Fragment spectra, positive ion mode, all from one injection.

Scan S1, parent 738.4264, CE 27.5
81.0339|100% <C5H5O+>,91.0546|53% <C7H7+>,495.2940|47%,267.1585|44% <C15H23O4+>,193.1221|43% <C12H17O2+>,79.0547|36% <C6H7+>,81.0704|36% <C6H9+>,95.0494|34% <C6H7O+>,
105.0701|34% <C8H9+>,459.2735|32%,211.1324|32% <C12H19O3+>,67.0549|31% <C5H7+>,119.0855|31% <C9H11+>,477.2845|31%
Ion C35H64NO15+, likely [M+NH4]+ of C35H60O15; structure open. Confidence 0.75.

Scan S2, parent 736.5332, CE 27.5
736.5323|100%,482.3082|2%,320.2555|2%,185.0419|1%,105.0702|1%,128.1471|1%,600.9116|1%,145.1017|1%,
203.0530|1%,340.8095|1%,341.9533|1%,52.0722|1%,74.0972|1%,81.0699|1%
Fragments with one fitting formula: 145.1017 C11H13+, 105.0702 C8H9+, 81.0699 C6H9+. Tentative formulas, best first: C40H75NNaO9+ 0.36. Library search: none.

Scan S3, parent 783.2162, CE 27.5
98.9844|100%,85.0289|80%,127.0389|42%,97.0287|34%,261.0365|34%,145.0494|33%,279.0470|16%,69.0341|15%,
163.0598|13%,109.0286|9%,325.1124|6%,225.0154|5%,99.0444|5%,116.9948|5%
Fragments with one fitting formula: 127.0389 C6H7O3+, 109.0286 C6H5O2+, 97.0287 C5H5O2+, 85.0289 C4H5O2+, 69.0341 C4H5O+. No formula scored well. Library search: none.

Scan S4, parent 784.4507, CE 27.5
523.3984|100%,81.0339|85% <C5H5O+>,313.2729|77%,211.1324|62% <C12H19O3+>,81.0703|58% <C6H9+>,285.1688|56%,193.1220|55% <C12H17O2+>,57.0707|54% <C4H9+>,
67.0549|51% <C5H7+>,91.0546|46% <C7H7+>,79.0547|41% <C6H7+>,105.0700|41% <C8H9+>,71.0861|40% <C5H11+>,95.0858|36% <C7H11+>
Tentatively the lipid SQDG 28:2;O2 (C37H66O14S, [M+NH4]+). Confidence 0.72.

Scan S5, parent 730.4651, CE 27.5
184.0731|100% <C5H15NO4P+>,86.0969|47% <C5H12N+>,124.9998|32% <C2H6O4P+>,730.4642|10% <C38H69NO10P+ (precursor)>,60.0815|9% <C3H10N+>,71.0737|4%,98.9844|4%,104.1072|3%
Probably PC 30:4;O2, C38H69NO10P, as [M]+. Confidence 0.86.

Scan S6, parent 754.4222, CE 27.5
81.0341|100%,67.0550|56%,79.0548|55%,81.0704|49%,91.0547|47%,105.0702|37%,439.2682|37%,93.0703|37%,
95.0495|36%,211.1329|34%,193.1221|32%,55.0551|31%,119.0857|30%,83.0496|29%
Fragments with one fitting formula: 119.0857 C9H11+, 105.0702 C8H9+, 95.0495 C6H7O+, 93.0703 C7H9+, 91.0547 C7H7+, 83.0496 C5H7O+, 81.0704 C6H9+, 81.0341 C5H5O+, 79.0548 C6H7+. Possible markers: 91.0547 (benzyl or tropylium). No formula scored well. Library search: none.

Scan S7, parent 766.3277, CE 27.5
359.1482|100%,327.1221|30% <C19H19O5+>,313.1063|24%,153.0545|19% <C8H9O3+>,371.1486|17% <C21H23O6+>,253.0856|16% <C16H13O3+>,313.1431|15% <C19H21O4+>,125.0598|12% <C7H9O2+>,
167.0702|11% <C9H11O3+>,137.0595|11% <C8H9O2+>,111.0441|10% <C6H7O2+>,341.1378|9% <C20H21O5+>,151.0753|9% <C9H11O2+>,283.0958|9%
Ion C37H52NO16+, likely [M+NH4]+ of C37H48O16; structure open. Class: 2-arylbenzofuran flavonoids. Confidence 0.87.

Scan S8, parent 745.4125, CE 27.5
745.4125|100% <C39H62NaO12+ (precursor)>,81.0703|15% <C6H9+>,67.0551|13% <C5H7+>,93.0702|12% <C7H9+>,249.1095|11% <C12H18NaO4+>,105.0702|11% <C8H9+>,79.0549|10% <C6H7+>,467.1887|10% <C21H32NaO10+>,
95.0860|9% <C7H11+>,81.0341|8% <C5H5O+>,107.0860|8% <C8H11+>,119.0858|6% <C9H11+>,91.0546|6% <C7H7+>,97.0286|6% <C5H5O2+>
Ion C39H62NaO12+, likely [M+Na]+ of C39H62O12; structure open. Confidence 0.76.

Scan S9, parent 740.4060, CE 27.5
81.0340|100% <C5H5O+>,267.1584|67%,67.0549|48% <C5H7+>,95.0496|43% <C6H7O+>,91.0546|41% <C7H7+>,79.0547|40% <C6H7+>,129.0548|35% <C6H9O3+>,81.0704|35% <C6H9+>,
93.0702|33% <C7H9+>,55.0551|33% <C4H7+>,83.0497|32% <C5H7O+>,57.0343|30% <C3H5O+>,301.1645|28% <C15H25O6+>,193.1222|27% <C12H17O2+>
Best ion formula, uncertain: C34H62NO16+. Confidence 0.56.

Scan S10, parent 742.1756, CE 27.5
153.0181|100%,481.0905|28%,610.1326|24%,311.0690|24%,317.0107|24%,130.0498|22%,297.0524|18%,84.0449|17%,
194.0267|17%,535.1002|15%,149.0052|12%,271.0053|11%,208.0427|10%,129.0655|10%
Losses from the precursor: C5H8O4 to 610.1326. Fragments with one fitting formula: 130.0498 C5H8NO3+, 129.0655 C5H9N2O2+, 84.0449 C4H6NO+. Possible markers: 84.0449 (glutamate or glutamine fragment). No formula scored well. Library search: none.

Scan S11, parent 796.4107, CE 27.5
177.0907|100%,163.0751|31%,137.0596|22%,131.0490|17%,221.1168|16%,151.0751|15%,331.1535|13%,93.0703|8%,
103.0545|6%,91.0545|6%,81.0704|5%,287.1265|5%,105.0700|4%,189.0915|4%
Fragments with one fitting formula: 103.0545 C8H7+, 93.0703 C7H9+, 91.0545 C7H7+, 81.0704 C6H9+. No formula scored well. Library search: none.

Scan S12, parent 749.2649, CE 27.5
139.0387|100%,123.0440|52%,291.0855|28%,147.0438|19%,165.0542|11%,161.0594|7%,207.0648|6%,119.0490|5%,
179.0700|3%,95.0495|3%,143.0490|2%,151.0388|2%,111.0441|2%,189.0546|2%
Fragments with one fitting formula: 139.0387 C7H7O3+, 123.0440 C7H7O2+. No formula scored well. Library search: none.

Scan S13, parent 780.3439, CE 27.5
137.0597|100% <C8H9O2+>,167.0702|53% <C9H11O3+>,373.1643|16% <C21H25O6+>,313.1431|15% <C19H21O4+>,341.1381|14% <C20H21O5+>,209.0806|8% <C11H13O4+>,219.1011|7% <C13H15O3+>,187.0752|6% <C12H11O2+>,
189.0907|6% <C12H13O2+>,107.0495|6% <C7H7O+>,151.0753|6% <C9H11O2+>,149.0599|5% <C9H9O2+>,122.0363|5%,131.0492|5% <C9H7O+>
Ion C38H54NO16+, likely [M+NH4]+ of C38H50O16; structure open. Confidence 0.72.

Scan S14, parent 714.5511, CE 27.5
262.2523|100% <C18H32N+>,516.4767|33% <C34H62NO2+>,94.0655|24% <C6H8N+>,534.4874|22% <C34H64NO3+>,67.0549|16% <C5H7+>,79.0548|15% <C6H7+>,93.0702|14% <C7H9+>,95.0733|13%,
81.0704|13% <C6H9+>,91.0546|11% <C7H7+>,95.0859|11% <C7H11+>,82.0657|9% <C5H8N+>,696.5396|9% <C40H74NO8+>,250.2526|9% <C17H32N+>
Tentatively the lipid HexCer 34:2;O3 (C40H75NO9, [M+H]+). Confidence 0.60.

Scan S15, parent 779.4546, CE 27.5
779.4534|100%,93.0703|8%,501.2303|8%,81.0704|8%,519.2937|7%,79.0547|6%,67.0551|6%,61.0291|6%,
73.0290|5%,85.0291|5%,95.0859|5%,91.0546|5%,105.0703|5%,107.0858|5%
Fragments with one fitting formula: 107.0858 C8H11+, 105.0703 C8H9+, 95.0859 C7H11+, 93.0703 C7H9+, 91.0546 C7H7+, 85.0291 C4H5O2+, 81.0704 C6H9+, 79.0547 C6H7+, 73.0290 C3H5O2+. Possible markers: 91.0546 (benzyl or tropylium). No formula scored well. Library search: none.

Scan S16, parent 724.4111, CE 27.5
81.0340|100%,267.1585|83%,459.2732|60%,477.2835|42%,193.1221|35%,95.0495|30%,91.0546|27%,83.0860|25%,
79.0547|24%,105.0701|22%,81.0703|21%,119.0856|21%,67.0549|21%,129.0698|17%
Fragments with one fitting formula: 129.0698 C10H9+, 119.0856 C9H11+, 105.0701 C8H9+, 95.0495 C6H7O+, 91.0546 C7H7+, 83.0860 C6H11+, 81.0703 C6H9+, 81.0340 C5H5O+, 79.0547 C6H7+. Possible markers: 91.0546 (benzyl or tropylium). No formula scored well. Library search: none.

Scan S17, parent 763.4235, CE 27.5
763.4227|100% <C39H64NaO13+ (precursor)>,301.0887|19%,519.2924|18% <C27H44NaO8+>,93.0704|11% <C7H9+>,373.1107|10% <C14H22NaO10+>,81.0705|10% <C6H9+>,185.0420|9% <C6H10NaO5+>,591.3140|9% <C30H48NaO10+>,
85.0290|8% <C4H5O2+>,385.1825|8%,97.0287|8% <C5H5O2+>,67.0549|7% <C5H7+>,662.3912|7%,61.0293|7% <C2H5O2+>
Ion C39H64NaO13+, likely [M+Na]+ of C39H64O13; structure open. Confidence 0.73.

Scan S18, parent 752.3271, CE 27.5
137.0596|100% <C8H9O2+>,161.0595|45% <C10H9O2+>,477.1902|28% <C28H29O7+>,175.0751|27% <C11H11O2+>,151.0752|25% <C9H11O2+>,355.1539|19% <C21H23O5+>,297.1122|16% <C18H17O4+>,189.0907|16% <C12H13O2+>,
265.0853|12%,311.1279|12% <C19H19O4+>,81.0704|11% <C6H9+>,91.0547|11% <C7H7+>,277.0855|11% <C18H13O3+>,459.1792|11%
Best ion formula, uncertain: C40H50NO13+. Confidence 0.57.

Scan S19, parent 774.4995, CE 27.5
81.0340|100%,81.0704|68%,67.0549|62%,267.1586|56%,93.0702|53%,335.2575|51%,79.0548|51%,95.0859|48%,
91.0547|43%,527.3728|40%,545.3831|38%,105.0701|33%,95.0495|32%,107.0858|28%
Fragments with one fitting formula: 107.0858 C8H11+, 105.0701 C8H9+, 95.0859 C7H11+, 95.0495 C6H7O+, 93.0702 C7H9+, 91.0547 C7H7+, 81.0704 C6H9+, 81.0340 C5H5O+, 79.0548 C6H7+. Possible markers: 91.0547 (benzyl or tropylium). No formula scored well. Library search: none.

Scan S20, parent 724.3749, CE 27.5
301.1642|100% <C15H25O6+>,129.0546|84% <C6H9O3+>,527.2847|70% <C27H43O10+>,67.0549|55% <C5H7+>,79.0548|48% <C6H7+>,55.0551|45% <C4H7+>,81.0704|39% <C6H9+>,95.0495|38% <C6H7O+>,
57.0343|38% <C3H5O+>,91.0546|37% <C7H7+>,157.0857|35% <C8H13O3+>,81.0340|35% <C5H5O+>,55.0187|35% <C3H3O+>,116.0469|34%
Ion C33H58NO16+, likely [M+NH4]+ of C33H54O16; structure open. Confidence 0.76.

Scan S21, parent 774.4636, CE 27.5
81.0704|100% <C6H9+>,559.3622|63%,285.1691|55%,81.0340|54% <C5H5O+>,91.0546|51% <C7H7+>,67.0549|49% <C5H7+>,79.0548|49% <C6H7+>,105.0701|44% <C8H9+>,
93.0702|39% <C7H9+>,577.3719|37%,119.0855|36% <C9H11+>,193.1222|36% <C12H17O2+>,541.3526|34%,211.1328|33% <C12H19O3+>
Ion C39H68NO14+, likely [M+NH4]+ of C39H64O14; structure open. Confidence 0.80.

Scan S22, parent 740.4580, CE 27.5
81.0704|100% <C6H9+>,93.0702|100% <C7H9+>,335.2573|91%,67.0549|89% <C5H7+>,543.3672|79% <C33H51O6+>,283.1535|78% <C15H23O5+>,79.0548|77% <C6H7+>,95.0859|63% <C7H11+>,
107.0858|52% <C8H11+>,91.0546|48% <C7H7+>,105.0701|45% <C8H9+>,55.0550|43% <C4H7+>,121.1011|32% <C9H13+>,145.1011|32% <C11H13+>
Best ion formula, uncertain: C39H66NO12+. Confidence 0.64.

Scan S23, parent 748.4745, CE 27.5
137.0596|100% <C8H9O2+>,589.4454|55% <C36H61O6+>,81.0704|32% <C6H9+>,277.1791|22%,607.4550|17%,95.0858|16% <C7H11+>,111.0443|14% <C6H7O2+>,57.0706|12% <C4H9+>,
93.0703|11% <C7H9+>,109.0649|10% <C7H9O+>,105.0702|10% <C8H9+>,313.2730|9%,107.0857|9% <C8H11+>,133.1013|9% <C10H13+>
Best ion formula, uncertain: C38H71NO11P+. Confidence 0.52.

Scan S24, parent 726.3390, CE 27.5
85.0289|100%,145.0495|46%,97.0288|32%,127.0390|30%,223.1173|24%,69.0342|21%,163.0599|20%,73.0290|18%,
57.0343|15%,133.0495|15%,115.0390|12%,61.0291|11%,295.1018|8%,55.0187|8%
Fragments with one fitting formula: 127.0390 C6H7O3+, 115.0390 C5H7O3+, 97.0288 C5H5O2+, 85.0289 C4H5O2+, 73.0290 C3H5O2+. No formula scored well. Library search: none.

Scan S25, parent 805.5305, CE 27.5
123.1168|100% <C9H15+>,205.1948|91% <C15H25+>,149.1324|63% <C11H17+>,135.1167|45% <C10H15+>,85.0289|33% <C4H5O2+>,109.1014|14% <C8H13+>,81.0704|13% <C6H9+>,107.0858|13% <C8H11+>,
93.0702|13% <C7H9+>,145.0494|13% <C6H9O4+>,325.1123|9% <C12H21O10+>,95.0858|8% <C7H11+>,127.0390|8% <C6H7O3+>,163.0598|8% <C6H11O5+>
Best ion formula, uncertain: C42H77O14+. Confidence 0.83.

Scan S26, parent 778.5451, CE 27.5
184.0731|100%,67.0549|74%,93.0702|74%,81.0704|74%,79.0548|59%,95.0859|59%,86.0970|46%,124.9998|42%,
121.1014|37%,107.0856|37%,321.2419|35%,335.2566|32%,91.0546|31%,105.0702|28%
Fragments with one fitting formula: 121.1014 C9H13+, 107.0856 C8H11+, 105.0702 C8H9+, 95.0859 C7H11+, 93.0702 C7H9+, 91.0546 C7H7+, 86.0970 C5H12N+, 81.0704 C6H9+, 79.0548 C6H7+. Possible markers: 91.0546 (benzyl or tropylium). No formula scored well. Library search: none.

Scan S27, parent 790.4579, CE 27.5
95.0495|100% <C6H7O+>,301.1640|88% <C15H25O6+>,593.3677|79% <C33H53O9+>,55.0550|79% <C4H7+>,79.0548|71% <C6H7+>,91.0546|68% <C7H7+>,81.0704|68% <C6H9+>,93.0702|66% <C7H9+>,
275.2000|60% <C18H27O2+>,67.0549|59% <C5H7+>,129.0546|53% <C6H9O3+>,105.0701|52% <C8H9+>,107.0858|48% <C8H11+>,163.1113|47% <C11H15O+>
Tentatively the lipid MGDG 30:5;O5 (C39H64O15, [M+NH4]+). Confidence 0.51.

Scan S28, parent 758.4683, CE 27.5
67.0550|100% <C5H7+>,301.1641|96% <C15H25O6+>,81.0704|82% <C6H9+>,79.0548|78% <C6H7+>,93.0703|70% <C7H9+>,129.0546|67% <C6H9O3+>,335.2574|65% <C21H35O3+>,95.0859|58% <C7H11+>,
91.0546|55% <C7H7+>,561.3773|50%,55.0551|44% <C4H7+>,57.0343|40% <C3H5O+>,107.0858|40% <C8H11+>,105.0702|36% <C8H9+>
Ion C39H68NO13+, likely [M+NH4]+ of C39H64O13; structure open. Confidence 0.75.

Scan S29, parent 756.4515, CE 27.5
559.3608|100%,541.3513|99%,275.2001|68% <C18H27O2+>,81.0340|65% <C5H5O+>,349.2363|63%,105.0702|61% <C8H9+>,81.0704|60% <C6H9+>,93.0702|57% <C7H9+>,
91.0546|57% <C7H7+>,67.0549|56% <C5H7+>,79.0548|54% <C6H7+>,95.0496|47% <C6H7O+>,119.0858|44% <C9H11+>,131.0853|42% <C10H11+>
Ion C39H66NO13+, likely [M+NH4]+ of C39H62O13; structure open. Confidence 0.92.

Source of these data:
Organism listed for the study: Illicium henryi
Mass spectrometer: Q Exactive
Study: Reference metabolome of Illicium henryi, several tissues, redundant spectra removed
